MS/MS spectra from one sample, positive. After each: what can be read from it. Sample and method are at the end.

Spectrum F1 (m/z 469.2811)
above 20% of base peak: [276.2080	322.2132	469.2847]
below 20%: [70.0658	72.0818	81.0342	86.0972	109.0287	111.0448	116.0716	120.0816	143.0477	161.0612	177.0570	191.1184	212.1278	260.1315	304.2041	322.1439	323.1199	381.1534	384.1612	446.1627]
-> Small ions: 86.0972 C5H12N+, 81.0342 C5H5O+, 70.0658 C4H8N+. Often a marker: 70.0658 (proline immonium); isomers are possible. Formula candidates: C26H37N4O4+ (74% of fragment height). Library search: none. Retention time: 571 s.

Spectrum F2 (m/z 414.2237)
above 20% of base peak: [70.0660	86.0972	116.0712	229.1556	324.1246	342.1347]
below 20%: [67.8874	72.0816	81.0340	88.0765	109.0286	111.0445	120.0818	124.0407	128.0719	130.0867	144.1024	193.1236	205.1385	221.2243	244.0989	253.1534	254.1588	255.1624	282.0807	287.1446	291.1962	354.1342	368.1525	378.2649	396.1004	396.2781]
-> Small ions: 144.1024 C7H14NO2+, 130.0867 C6H12NO2+, 120.0818 C8H10N+, 116.0712 C5H10NO2+, 111.0445 C6H7O2+, 109.0286 C6H5O2+, 88.0765 C4H10NO+, 86.0972 C5H12N+, 81.0340 C5H5O+, 72.0816 C4H10N+, 70.0660 C4H8N+. Often a marker: 86.0972 (leucine or isoleucine immonium), 70.0660 (proline immonium); isomers are possible. No formula scored well. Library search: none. Retention time: 571 s.

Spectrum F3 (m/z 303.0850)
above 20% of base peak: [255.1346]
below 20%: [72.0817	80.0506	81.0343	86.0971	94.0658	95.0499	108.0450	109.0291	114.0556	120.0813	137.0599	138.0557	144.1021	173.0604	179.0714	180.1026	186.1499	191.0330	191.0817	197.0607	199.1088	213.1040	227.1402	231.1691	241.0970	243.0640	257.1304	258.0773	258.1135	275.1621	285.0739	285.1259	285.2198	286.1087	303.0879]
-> Precursor loses C2H4O2 to 243.0640. Small ions: 144.1021 C7H14NO2+, 138.0557 C7H8NO2+, 120.0813 C8H10N+, 109.0291 C6H5O2+, 108.0450 C6H6NO+, 95.0499 C6H7O+, 94.0658 C6H8N+, 86.0971 C5H12N+, 81.0343 C5H5O+. No formula scored well. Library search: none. Retention time: 571 s.

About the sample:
Source given for the study: cereal vinegar sediment (food)
Mass spectrometer: Q Exactive HF-X
Sample: material: cereal vinegar sediment; extract: 80% methanol; method: positive mode, HSS T3, Q Exactive HF-X
Study: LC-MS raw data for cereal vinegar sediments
